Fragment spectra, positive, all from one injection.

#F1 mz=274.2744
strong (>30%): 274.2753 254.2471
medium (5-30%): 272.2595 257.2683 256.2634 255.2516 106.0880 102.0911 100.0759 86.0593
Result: Ion formula C16H36NO2+; adduct and structure open. Observed at 5.4 min.

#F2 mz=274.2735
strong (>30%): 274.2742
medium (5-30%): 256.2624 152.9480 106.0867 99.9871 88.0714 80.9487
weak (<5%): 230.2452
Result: Tentatively Lauryldiethanolamine, CCCCCCCCCCCCN(CCO)CCO or a related isomer (C16H35NO2, [M+H]+). Observed at 5.2 min.

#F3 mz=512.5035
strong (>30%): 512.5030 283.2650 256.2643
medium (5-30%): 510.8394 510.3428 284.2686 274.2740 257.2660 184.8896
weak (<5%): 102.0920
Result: Ion formula C32H66NO3+; adduct and structure open. This scan alone may not settle the call. Observed at 9.0 min.

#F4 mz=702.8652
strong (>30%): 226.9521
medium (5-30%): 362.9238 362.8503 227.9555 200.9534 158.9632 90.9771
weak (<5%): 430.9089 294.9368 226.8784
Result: Ranked ion formulas (unconfirmed): C14H15BrCl2N2NaO20+, score 0.67. The first would be C14H15BrCl2N2O20 as [M+Na]+. Observed at 9.4 min.

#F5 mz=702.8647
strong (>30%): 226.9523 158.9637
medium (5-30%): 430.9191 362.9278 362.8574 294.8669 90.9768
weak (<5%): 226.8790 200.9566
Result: Ranked ion formulas (unconfirmed): C14H15BrCl2N2NaO20+, score 0.66. The first would be C14H15BrCl2N2O20 as [M+Na]+. Observed at 9.3 min.

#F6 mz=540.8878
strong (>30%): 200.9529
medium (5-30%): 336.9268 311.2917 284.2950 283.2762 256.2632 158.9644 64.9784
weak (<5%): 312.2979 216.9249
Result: Likely inorganic or metal-containing ion. Observed at 9.5 min.

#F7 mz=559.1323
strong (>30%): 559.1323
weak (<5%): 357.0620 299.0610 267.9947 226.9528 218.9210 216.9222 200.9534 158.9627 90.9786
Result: Likely siloxane background ion. This scan alone may not settle the call. Observed at 8.3 min.

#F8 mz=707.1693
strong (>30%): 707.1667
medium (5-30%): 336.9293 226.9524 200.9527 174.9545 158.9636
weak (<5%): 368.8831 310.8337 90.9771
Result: Likely siloxane background ion. This scan alone may not settle the call. Observed at 9.4 min.

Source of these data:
MS platform: impact
Study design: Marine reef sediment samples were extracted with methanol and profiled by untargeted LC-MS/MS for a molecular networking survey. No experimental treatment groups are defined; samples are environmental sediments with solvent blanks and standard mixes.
Run type: blank
Method: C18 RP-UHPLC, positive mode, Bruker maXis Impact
Title: SEED Sediment Samples Dec 2018
MassIVE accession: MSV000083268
